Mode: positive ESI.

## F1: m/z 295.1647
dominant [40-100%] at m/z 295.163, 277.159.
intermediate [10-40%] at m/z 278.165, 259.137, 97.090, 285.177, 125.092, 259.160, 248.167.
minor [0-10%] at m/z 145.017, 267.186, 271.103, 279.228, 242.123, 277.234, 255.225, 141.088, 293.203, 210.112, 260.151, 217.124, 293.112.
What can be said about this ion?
Tentative composition C15H23N2O4+. RT = 3.4 min

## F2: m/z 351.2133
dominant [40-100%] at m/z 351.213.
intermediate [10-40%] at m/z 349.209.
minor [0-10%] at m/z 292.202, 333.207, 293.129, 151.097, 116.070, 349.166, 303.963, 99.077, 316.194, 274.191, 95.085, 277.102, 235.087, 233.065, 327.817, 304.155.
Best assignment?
Tentative composition C20H31O5+. This scan alone may not settle the call. RT = 3.4 min

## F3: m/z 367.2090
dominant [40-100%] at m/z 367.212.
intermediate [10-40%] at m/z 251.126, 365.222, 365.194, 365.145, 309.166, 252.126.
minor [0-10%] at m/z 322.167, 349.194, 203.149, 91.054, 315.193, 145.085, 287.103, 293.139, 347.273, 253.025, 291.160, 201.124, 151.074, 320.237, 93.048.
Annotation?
Tentative composition C18H32NaO6+. This scan alone may not settle the call. RT = 3.4 min

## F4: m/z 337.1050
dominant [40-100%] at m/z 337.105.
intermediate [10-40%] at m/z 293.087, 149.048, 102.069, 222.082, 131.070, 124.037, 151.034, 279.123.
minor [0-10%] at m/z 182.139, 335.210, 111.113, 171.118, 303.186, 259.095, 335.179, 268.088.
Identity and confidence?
Ion formula C18H18NaO5+; adduct and structure open. This ion alone may not settle the call. RT = 3.4 min

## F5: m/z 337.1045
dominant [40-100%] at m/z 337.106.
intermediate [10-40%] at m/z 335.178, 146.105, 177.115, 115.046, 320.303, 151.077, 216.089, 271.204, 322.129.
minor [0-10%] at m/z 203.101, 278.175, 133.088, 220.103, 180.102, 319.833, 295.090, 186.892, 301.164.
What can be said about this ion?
Tentative composition C18H18NaO5+. This ion alone may not settle the call. RT = 3.4 min

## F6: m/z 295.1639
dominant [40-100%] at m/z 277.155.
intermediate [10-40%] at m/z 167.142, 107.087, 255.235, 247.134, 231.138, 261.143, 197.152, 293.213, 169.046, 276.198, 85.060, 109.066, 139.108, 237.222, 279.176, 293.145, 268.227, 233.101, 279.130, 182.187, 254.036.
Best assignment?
Losses from the precursor: H2O to 277.155. Low-mass fragments fit 109.066 C7H9O+. No confident formula. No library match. RT = 3.4 min

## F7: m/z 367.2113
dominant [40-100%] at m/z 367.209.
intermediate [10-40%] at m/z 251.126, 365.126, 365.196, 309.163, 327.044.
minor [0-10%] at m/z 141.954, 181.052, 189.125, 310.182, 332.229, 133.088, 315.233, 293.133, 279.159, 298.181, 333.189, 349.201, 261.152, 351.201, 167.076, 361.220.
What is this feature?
Tentative composition C18H32NaO6+. This scan alone may not settle the call. RT = 3.4 min

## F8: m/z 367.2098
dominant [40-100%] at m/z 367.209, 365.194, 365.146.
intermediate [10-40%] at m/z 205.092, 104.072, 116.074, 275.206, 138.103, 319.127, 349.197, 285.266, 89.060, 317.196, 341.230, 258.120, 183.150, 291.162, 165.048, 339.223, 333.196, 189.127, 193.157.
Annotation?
Tentative composition C18H32NaO6+. This scan alone may not settle the call. RT = 3.5 min

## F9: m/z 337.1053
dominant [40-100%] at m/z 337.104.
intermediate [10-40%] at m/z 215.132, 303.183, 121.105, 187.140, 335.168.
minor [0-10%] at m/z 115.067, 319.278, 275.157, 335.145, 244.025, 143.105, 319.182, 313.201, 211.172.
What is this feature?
Tentative composition C18H18NaO5+. This ion alone may not settle the call. RT = 3.5 min

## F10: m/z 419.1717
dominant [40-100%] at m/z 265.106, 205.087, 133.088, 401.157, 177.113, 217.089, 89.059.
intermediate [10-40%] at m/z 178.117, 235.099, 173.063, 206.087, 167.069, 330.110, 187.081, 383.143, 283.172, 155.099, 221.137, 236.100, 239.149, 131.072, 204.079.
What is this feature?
Ion formula C22H27O8+; adduct and structure open. This scan alone may not settle the call. RT = 3.6 min

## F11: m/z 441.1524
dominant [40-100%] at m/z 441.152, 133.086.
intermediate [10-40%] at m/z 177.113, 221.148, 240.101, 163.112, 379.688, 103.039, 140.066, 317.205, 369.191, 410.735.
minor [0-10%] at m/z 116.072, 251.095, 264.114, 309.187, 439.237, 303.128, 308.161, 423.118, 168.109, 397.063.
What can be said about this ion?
Tentative composition C22H26NaO8+. This scan alone may not settle the call. RT = 3.6 min

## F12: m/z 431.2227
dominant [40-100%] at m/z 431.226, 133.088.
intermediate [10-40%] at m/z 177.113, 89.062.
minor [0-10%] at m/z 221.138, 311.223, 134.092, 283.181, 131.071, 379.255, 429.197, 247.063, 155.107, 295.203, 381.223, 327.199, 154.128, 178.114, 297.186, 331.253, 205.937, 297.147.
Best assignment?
Tentative composition C19H36NaO9+. This ion alone may not settle the call. RT = 3.7 min

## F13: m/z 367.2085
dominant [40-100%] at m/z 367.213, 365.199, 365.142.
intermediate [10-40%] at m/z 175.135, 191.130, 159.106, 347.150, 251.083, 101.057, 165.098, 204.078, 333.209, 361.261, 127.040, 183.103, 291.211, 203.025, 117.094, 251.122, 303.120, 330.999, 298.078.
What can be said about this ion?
Tentative composition C20H31O6+. This scan alone may not settle the call. Some main peaks are unassigned, so the spectrum may be mixed. RT = 3.7 min

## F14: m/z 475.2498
dominant [40-100%] at m/z 475.252 [C21H40NaO10+ (precursor)].
intermediate [10-40%] at m/z 133.086 [C6H13O3+], 177.113 [C8H17O4+], 89.060 [C4H9O2+].
minor [0-10%] at m/z 221.141, 134.089, 219.127, 371.229 [C16H35O9+], 265.162, 283.175 [C12H27O7+], 117.092 [C6H13O2+], 199.125, 168.108, 178.107, 146.095, 353.219 [C16H33O8+], 175.099, 327.203 [C14H31O8+], 155.099, 271.135, 103.041, 131.072.
What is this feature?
C21H40NaO10+; most likely C21H40O10 as [M+Na]+. No structure assigned. This ion alone may not settle the call. Confidence 0.82. RT = 3.7 min

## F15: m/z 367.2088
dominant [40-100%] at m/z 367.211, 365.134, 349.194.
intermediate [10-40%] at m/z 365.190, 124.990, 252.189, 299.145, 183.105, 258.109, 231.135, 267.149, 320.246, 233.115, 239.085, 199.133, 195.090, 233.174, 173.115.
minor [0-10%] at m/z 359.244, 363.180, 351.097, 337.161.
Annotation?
Tentative composition C18H32NaO6+. This scan alone may not settle the call. RT = 3.7 min

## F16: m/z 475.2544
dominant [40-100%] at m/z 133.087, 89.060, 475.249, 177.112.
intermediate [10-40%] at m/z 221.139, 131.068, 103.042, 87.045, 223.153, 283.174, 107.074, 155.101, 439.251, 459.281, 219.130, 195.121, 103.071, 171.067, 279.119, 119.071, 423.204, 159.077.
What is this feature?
Low-mass fragments fit 119.071 C5H11O3+, 89.060 C4H9O2+. Possible markers: 89.060 (polyethylene glycol unit). No confident formula. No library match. RT = 3.8 min

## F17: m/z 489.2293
dominant [40-100%] at m/z 489.228, 133.087, 89.060 [C4H9O2+], 177.113, 221.140 [C11H17N4O+].
intermediate [10-40%] at m/z 87.044 [C4H7O2+], 319.133, 131.070 [C6H11O3+], 220.126, 283.176, 178.111, 327.201, 168.101 [C9H14NO2+].
minor [0-10%] at m/z 164.108 [C10H14NO+], 289.193 [C17H25N2O2+], 107.073, 239.149, 104.044, 441.271, 155.101, 134.093, 393.212.
Identity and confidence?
Tentative composition C19H33N6O9+. The call may need more than this one scan. Confidence 0.58. RT = 3.8 min.
Possible structures for C19H32N6O9 [M+H]+ (probability): 6% CCC(C)C(NC(=O)C(CC(N)=O)NC(=O)C(CCC(=O)O)NC(=O)C(N)CC(N)=O)C(=O)O; 4% CC(C)CC(NC(=O)C(CC(N)=O)NC(=O)C(CCC(=O)O)NC(=O)C(N)CC(N)=O)C(=O)O (in silico); 90% none of these

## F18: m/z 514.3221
dominant [40-100%] at m/z 215.128 [C11H19O4+], 133.086 [C6H13O3+], 177.112 [C8H17O4+], 514.323 [C23H48NO11+ (precursor)], 89.061 [C4H9O2+].
intermediate [10-40%] at m/z 479.283 [C23H43O10+ (loss of H2O + NH3)], 497.308, 221.138 [C10H21O5+], 283.182, 480.305, 259.157, 159.099, 175.099, 391.243, 303.185, 304.182.
minor [0-10%] at m/z 166.091, 347.201, 197.117 [C11H17O3+], 498.293 [C22H44NO11+ (loss of CH4)], 239.150 [C10H23O6+], 503.302.
What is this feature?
C23H48NO11+; most likely C23H44O11 as [M+NH4]+. No structure assigned. This scan alone may not settle the call. Confidence 0.84. RT = 3.8 min.
Possible structures for C23H44O11 [M+NH4]+ (probability): 15% O=C(O)CCCCCCCC(=O)OCCOCCOCCOCCOCCOCCOCCO (in silico); 85% none of these

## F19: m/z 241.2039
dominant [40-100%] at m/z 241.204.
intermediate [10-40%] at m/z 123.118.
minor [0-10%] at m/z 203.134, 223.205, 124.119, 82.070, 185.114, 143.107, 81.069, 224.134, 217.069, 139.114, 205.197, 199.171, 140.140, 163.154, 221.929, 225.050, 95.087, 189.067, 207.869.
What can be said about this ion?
No confident formula. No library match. RT = 3.8 min

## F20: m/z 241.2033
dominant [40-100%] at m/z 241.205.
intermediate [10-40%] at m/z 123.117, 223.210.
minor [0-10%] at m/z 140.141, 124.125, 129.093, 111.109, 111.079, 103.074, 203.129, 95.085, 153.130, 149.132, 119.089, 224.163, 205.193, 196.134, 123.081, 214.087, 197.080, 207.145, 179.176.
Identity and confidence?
No confident formula. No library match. RT = 3.9 min

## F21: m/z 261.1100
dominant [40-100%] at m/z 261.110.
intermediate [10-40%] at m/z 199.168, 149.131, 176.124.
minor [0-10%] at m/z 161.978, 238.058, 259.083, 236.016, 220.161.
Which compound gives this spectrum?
Tentative composition C13H18NaO4+. This scan alone may not settle the call. RT = 4.0 min

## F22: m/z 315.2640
dominant [40-100%] at m/z 212.202 [C13H26NO+].
intermediate [10-40%] at m/z 315.266 [C17H35N2O3+ (precursor)], 213.205.
Which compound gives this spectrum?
[M+H]+ of C17H34N2O3; best candidate, uncertain: 2-[3-(decanoylamino)propyl-dimethylazaniumyl]acetate, CCCCCCCCCC(=O)NCCC[N+](C)(C)CC(=O)[O-]. Confidence 0.54. RT = 4.0 min.
Possible structures for C17H34N2O3 [M+H]+ (probability): 54% 2-[3-(decanoylamino)propyl-dimethylazaniumyl]acetate, CCCCCCCCCC(=O)NCCC[N+](C)(C)CC(=O)[O-]; 46% none of these

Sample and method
Organism or sample type: Homo sapiens
Acquired on: maXis
Preparation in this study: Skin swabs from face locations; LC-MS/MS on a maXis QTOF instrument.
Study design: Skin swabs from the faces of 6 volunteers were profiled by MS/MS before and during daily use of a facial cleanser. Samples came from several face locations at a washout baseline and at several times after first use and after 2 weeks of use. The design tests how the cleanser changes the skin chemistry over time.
Time: day 14, 88 hours after use
Treatment: Colgate facial cleanser
Material: facial skin swab
Title: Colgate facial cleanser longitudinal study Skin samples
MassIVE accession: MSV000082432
